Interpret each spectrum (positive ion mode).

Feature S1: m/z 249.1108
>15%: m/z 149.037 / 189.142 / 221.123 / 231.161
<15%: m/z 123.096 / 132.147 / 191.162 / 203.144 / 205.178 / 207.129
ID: The ion is C14H17O4+. This scan alone may not settle the call. Some main peaks are unassigned, so the spectrum may be mixed. It comes off at 5.9 min.

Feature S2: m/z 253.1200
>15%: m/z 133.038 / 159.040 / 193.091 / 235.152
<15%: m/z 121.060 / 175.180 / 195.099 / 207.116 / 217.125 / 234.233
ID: The ion is C17H17O2+. This scan alone may not settle the call. Some main peaks are unassigned, so the spectrum may be mixed. It comes off at 9.2 min.

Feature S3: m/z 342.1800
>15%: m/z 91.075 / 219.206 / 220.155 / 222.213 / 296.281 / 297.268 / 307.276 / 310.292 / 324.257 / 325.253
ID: Small ions: 91.075 C4H11O2+. It comes off at 6.0 min.

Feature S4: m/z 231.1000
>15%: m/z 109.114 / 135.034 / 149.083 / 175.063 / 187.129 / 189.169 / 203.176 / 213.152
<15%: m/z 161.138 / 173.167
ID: The ion is C14H15O3+. This scan alone may not settle the call. Some main peaks are unassigned, so the spectrum may be mixed. It comes off at 7.6 min.

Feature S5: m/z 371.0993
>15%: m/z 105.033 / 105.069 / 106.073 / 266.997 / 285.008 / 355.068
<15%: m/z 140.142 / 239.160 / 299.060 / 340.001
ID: Small ions: 140.142 C9H18N+, 105.069 C8H9+. It comes off at 8.1 min.

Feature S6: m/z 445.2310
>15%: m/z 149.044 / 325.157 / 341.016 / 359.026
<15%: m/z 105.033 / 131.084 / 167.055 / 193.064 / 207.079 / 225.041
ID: Reads as siloxane background ion. It comes off at 9.3 min.

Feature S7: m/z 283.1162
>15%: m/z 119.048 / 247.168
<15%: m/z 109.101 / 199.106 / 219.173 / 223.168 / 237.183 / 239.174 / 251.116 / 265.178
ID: Ion C14H19O6+, likely [M+H]+ of C14H18O6; structure open. It comes off at 6.5 min.
Fragment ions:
  109.101 = C8H13+
  119.048 = C8H7O+

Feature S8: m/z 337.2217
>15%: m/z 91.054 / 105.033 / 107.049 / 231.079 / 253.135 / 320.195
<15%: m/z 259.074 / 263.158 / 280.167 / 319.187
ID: Tentative composition C17H29N4O3+. It comes off at 6.4 min.
Fragment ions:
  91.054 = C7H7+
  105.033 = C7H5O+
  107.049 = C7H7O+
  319.187 = C17H25N3O3+•
  320.195 = C17H26N3O3+ loss of NH3

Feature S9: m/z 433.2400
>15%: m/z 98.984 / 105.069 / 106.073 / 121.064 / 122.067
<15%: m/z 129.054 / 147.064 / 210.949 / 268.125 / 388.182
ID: Ion C24H34NO6+, likely [M+NH4]+ of C24H30O6; structure open. The selected precursor is its M+1 isotope peak. It comes off at 8.2 min.

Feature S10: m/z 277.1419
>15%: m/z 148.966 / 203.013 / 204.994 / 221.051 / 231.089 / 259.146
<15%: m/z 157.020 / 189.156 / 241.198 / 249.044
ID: The ion is C16H21O4+. This scan alone may not settle the call. Some main peaks are unassigned, so the spectrum may be mixed. It comes off at 8.1 min.

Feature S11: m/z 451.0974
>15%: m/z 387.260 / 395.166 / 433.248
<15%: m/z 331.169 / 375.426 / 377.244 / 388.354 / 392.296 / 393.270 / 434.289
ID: Tentative composition C22H20NaO9+. Another ion of the same compound would help confirm this. Some main peaks are unassigned, so the spectrum may be mixed. It comes off at 7.5 min.

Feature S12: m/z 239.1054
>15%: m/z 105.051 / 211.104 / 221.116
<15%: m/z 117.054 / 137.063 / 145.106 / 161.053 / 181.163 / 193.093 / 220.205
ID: The ion is C16H15O2+. This scan alone may not settle the call. Some main peaks are unassigned, so the spectrum may be mixed. It comes off at 7.9 min.

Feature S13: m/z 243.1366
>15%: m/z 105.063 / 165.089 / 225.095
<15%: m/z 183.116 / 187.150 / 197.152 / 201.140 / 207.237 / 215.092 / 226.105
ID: Losses from the precursor: C2H4O2 to 183.116, C6H6 to 165.089. It comes off at 7.9 min.

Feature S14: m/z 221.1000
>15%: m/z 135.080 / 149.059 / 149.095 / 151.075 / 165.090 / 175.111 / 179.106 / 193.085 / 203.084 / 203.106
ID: Not annotated. It comes off at 7.6 min.

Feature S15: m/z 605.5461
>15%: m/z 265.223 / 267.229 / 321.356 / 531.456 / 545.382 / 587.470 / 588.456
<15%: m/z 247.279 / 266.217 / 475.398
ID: The ion is C39H73O4+. This scan alone may not settle the call. It comes off at 5.9 min.

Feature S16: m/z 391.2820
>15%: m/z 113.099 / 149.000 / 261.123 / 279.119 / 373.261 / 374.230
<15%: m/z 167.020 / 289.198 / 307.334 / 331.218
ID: Tentative composition C24H39O4+. Some main peaks are unassigned, so the spectrum may be mixed. It comes off at 7.5 min.

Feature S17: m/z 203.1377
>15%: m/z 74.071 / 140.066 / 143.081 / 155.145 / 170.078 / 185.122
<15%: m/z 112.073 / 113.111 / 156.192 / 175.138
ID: Tentative composition C9H19N2O3+. This scan alone may not settle the call. Some main peaks are unassigned, so the spectrum may be mixed. It comes off at 6.4 min.

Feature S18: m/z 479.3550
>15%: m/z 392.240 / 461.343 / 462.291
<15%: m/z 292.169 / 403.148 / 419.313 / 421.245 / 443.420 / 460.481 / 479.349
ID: Ranked ion formulas (unconfirmed): C25H51O8+ (score 0.57, explains 29%); C26H47N4O4+ (score 0.23, explains 42%). The first would be C25H50O8 as [M+H]+. Losses from the precursor: H2O to 461.343. It comes off at 7.0 min.

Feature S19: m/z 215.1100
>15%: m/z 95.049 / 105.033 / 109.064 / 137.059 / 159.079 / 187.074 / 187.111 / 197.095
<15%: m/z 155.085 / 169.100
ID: Small ions: 95.049 C6H7O+. It comes off at 6.2 min.

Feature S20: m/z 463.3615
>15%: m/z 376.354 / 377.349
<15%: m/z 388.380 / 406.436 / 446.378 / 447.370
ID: Ranked ion formulas (unconfirmed): C26H47N4O3+ (score 0.09, explains 46%). It comes off at 8.2 min.

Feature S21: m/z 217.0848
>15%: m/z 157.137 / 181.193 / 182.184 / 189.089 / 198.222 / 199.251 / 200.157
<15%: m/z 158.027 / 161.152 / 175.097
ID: The ion is C13H13O3+. This scan alone may not settle the call. Some main peaks are unassigned, so the spectrum may be mixed. It comes off at 6.1 min.

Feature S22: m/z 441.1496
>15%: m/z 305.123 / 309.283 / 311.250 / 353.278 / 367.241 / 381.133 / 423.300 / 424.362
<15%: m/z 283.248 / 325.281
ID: Tentative composition C22H26NaO8+. It comes off at 6.4 min.

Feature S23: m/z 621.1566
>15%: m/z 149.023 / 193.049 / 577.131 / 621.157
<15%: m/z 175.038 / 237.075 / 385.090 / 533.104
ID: Ranked ion formulas (unconfirmed): C32H29O13+ (score 0.50, explains 100%). The first would be C32H28O13 as [M+H]+. Under C32H29O13+: main product ions: 577.131 C30H25O12+, 533.104 C28H21O11+, 385.090 C20H17O8+, 237.075 C12H13O5+, 193.049 C10H9O4+, 149.023 C8H5O3+. It comes off at 6.6 min.

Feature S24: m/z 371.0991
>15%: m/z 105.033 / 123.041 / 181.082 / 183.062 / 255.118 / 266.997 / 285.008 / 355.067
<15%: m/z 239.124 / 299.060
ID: Unknown. It comes off at 6.0 min.

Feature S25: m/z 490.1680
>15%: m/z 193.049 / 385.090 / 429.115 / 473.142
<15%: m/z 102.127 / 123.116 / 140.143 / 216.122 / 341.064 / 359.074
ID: Ion C24H28NO10+, likely [M+NH4]+ of C24H24O10; structure open. It comes off at 7.3 min.
Fragment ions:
  123.116 = C9H15+
  193.049 = C10H9O4+
  216.122 = C10H18NO4+
  341.064 = C18H13O7+
  359.074 = C18H15O8+
  385.090 = C20H17O8+
  429.115 = C22H21O9+ loss of C2H7NO
  473.142 = C24H25O10+ loss of NH3
Candidates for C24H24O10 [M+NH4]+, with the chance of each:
  O=C1OCCOCCOC(=O)c2ccc(cc2)C(=O)OCCOCCOC(=O)c2ccc1cc2, p=0.13
  O=C1OCCOCCOCCOC(=O)c2ccc(cc2)C(=O)OCCOC(=O)c2ccc1cc2 (in silico), p=0.03
  not listed, p=0.84

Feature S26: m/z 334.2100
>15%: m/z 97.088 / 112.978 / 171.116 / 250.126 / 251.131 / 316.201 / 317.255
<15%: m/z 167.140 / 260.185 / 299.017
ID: Tentative composition C18H28N3O3+. It comes off at 6.2 min.
Fragment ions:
  171.116 = C13H15+
  316.201 = C18H26N3O2+ loss of H2O

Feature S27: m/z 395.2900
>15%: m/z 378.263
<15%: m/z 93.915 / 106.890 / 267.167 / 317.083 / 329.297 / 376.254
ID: Tentative composition C22H39N2O4+. This scan alone may not settle the call. It comes off at 8.3 min.
Fragment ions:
  378.263 = C22H36NO4+ loss of NH3

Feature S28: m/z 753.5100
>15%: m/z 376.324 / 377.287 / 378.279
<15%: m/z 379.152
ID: Ranked ion formulas (unconfirmed): C41H74N2O8P+ (score 0.17, explains 100%). It comes off at 8.4 min.

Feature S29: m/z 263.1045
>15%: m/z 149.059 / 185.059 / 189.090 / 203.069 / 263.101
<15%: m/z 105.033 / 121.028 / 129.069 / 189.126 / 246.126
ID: Losses from the precursor: C6H6 to 185.059. Small ions: 129.069 C10H9+. It comes off at 6.9 min.

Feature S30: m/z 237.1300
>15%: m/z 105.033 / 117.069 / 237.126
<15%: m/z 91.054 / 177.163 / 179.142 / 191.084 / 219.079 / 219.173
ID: Ranked ion formulas (unconfirmed): C14H21OS+ (score 0.47, explains 72%). Small ions: 117.069 C9H9+. It comes off at 7.9 min.

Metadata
Source: Homo sapiens
MS platform: LTQ Orbitrap Velos
Extract: MPLEx chloroform/methanol, lipid phase
Method: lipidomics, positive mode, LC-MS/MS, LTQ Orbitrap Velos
Time: 48 h
Treatment: icMERS-CoV infection
Material: primary human airway epithelial cells
Data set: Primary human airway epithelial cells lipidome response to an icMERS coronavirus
